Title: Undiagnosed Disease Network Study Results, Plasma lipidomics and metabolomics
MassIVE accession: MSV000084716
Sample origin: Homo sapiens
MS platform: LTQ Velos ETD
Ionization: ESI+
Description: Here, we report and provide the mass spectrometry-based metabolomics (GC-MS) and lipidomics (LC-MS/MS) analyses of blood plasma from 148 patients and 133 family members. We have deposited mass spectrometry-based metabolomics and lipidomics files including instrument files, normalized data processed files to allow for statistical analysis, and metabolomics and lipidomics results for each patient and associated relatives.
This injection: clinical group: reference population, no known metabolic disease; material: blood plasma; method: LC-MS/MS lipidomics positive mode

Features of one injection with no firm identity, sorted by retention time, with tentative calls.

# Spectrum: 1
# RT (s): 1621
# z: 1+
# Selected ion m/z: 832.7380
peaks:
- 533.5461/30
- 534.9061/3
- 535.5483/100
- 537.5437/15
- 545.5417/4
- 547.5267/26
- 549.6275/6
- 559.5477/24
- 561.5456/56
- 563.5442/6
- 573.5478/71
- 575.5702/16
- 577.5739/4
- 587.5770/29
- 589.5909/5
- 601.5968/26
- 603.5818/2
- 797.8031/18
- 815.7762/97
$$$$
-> Ion formula probably C52H98NO6+.

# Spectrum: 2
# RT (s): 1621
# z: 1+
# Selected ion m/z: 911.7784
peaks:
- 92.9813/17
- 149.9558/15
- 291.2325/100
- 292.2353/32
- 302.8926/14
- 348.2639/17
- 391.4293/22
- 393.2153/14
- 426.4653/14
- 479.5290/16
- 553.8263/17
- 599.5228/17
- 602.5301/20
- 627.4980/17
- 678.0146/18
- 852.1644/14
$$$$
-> Ion formula probably C57H103N2O6+. Another ion of the same compound would help confirm this.
Fragment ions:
  92.9813 = CHO5+
  291.2325 = C19H31O2+
  391.4293 = C28H55+
  393.2153 = C21H31NO6+•
  479.5290 = C32H67N2+
  599.5228 = C36H71O6+
  627.4980 = C40H67O5+

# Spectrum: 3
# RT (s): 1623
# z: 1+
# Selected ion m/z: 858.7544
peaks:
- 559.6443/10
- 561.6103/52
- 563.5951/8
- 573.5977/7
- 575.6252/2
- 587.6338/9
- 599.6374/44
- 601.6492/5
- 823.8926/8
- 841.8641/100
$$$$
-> Ion formula probably C54H100NO6+. This scan alone may not settle the call.

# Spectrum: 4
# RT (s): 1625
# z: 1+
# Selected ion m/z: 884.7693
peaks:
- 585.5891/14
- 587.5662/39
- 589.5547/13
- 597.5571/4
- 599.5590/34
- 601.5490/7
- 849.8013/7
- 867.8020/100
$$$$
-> Ion formula probably C56H102NO6+. Much of the strong signal is not assigned to this ion.

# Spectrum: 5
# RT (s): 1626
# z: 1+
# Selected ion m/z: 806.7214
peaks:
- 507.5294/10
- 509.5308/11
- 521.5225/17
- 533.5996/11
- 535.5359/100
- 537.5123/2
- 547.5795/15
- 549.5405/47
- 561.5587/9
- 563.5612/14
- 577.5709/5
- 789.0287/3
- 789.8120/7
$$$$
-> The ion is C50H96NO6+. This scan alone may not settle the call.

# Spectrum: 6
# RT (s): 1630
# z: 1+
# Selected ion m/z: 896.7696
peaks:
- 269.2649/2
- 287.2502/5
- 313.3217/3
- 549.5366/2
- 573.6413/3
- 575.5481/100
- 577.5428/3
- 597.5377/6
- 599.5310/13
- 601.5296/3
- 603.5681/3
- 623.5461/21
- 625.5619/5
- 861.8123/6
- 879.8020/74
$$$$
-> Ion formula probably C57H102NO6+.

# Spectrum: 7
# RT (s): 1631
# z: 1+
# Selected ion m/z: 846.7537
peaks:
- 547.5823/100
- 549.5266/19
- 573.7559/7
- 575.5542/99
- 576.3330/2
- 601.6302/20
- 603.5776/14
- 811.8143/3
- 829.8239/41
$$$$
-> Ion formula probably C53H100NO6+.

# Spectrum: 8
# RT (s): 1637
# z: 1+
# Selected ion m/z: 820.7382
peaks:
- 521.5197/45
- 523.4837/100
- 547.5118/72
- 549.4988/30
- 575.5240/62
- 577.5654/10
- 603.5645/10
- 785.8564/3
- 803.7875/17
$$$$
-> The ion is C51H98NO6+. This scan alone may not settle the call.

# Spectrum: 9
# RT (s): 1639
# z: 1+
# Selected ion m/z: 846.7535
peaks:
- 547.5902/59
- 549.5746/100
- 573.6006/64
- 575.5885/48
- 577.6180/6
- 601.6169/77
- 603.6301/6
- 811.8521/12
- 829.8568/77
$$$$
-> The ion is C53H100NO6+. This scan alone may not settle the call.

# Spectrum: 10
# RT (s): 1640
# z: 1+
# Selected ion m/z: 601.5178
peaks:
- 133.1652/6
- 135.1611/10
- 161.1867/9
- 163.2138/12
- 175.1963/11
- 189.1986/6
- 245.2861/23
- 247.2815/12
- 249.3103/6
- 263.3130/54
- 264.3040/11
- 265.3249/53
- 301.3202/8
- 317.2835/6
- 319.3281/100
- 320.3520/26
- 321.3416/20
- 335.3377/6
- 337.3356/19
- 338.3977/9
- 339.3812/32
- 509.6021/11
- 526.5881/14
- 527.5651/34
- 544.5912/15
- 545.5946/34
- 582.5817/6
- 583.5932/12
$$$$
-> Ion formula probably C39H69O4+. This scan alone may not settle the call.

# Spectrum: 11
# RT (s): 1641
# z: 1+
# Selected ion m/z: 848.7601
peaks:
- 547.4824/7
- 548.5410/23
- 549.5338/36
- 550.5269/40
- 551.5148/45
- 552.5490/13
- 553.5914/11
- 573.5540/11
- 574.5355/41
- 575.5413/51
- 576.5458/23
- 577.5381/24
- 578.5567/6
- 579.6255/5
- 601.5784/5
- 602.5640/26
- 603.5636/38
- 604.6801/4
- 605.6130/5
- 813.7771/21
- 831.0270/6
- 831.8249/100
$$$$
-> Ion formula probably C53H100NO6+. What was isolated is the M+2 isotope of that ion.

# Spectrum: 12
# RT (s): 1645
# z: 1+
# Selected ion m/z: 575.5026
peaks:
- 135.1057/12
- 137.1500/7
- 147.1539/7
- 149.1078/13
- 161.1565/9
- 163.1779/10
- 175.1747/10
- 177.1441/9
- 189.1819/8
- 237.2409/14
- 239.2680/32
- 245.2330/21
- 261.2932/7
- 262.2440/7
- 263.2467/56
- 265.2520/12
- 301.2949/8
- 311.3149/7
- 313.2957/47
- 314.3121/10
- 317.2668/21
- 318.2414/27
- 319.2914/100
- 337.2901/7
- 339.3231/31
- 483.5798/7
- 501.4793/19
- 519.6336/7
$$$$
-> The ion is C37H67O4+. This scan alone may not settle the call.

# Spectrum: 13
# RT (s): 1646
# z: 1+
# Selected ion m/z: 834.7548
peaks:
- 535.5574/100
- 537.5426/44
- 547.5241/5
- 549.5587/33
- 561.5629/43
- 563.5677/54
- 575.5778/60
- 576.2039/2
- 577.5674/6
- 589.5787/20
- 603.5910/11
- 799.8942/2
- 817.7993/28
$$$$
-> Ion formula probably C52H100NO6+.

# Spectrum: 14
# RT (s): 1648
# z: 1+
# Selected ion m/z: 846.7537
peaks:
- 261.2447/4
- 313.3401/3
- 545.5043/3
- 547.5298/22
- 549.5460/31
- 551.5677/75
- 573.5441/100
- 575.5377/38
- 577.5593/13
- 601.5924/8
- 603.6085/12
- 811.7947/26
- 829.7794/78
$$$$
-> The ion is C53H100NO6+. This scan alone may not settle the call.

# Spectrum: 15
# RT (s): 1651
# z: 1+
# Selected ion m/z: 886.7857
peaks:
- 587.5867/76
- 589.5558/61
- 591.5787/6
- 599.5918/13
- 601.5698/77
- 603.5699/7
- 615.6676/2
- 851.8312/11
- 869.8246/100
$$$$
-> The ion is C56H104NO6+. This scan alone may not settle the call.

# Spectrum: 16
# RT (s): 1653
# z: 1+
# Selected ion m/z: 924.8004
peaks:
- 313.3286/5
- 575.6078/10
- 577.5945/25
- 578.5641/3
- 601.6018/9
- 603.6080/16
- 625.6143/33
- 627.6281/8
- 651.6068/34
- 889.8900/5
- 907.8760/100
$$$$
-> Ion formula probably C59H106NO6+.
Fragment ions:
  577.5945 = C39H77O2+
  603.6080 = C41H79O2+
  625.6143 = C40H81O4+
  627.6281 = C40H83O4+
  651.6068 = C45H79O2+

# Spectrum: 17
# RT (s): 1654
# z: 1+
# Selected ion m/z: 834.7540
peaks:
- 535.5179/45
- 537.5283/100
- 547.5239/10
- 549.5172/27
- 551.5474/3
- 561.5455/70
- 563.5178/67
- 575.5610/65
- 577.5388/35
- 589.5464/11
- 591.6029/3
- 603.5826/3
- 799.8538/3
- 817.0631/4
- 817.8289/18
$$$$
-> The ion is C52H100NO6+. This scan alone may not settle the call.

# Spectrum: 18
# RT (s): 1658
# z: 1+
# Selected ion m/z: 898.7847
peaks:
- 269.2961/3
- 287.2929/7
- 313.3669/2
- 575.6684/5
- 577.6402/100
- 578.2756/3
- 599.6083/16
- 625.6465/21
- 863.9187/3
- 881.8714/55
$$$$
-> The ion is C57H104NO6+. This scan alone may not settle the call.

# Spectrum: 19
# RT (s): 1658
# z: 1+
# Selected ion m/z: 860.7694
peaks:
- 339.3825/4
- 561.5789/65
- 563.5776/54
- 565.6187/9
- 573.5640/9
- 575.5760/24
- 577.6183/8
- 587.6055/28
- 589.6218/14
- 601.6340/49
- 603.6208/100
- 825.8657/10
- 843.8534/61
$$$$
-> Ion formula probably C54H102NO6+.
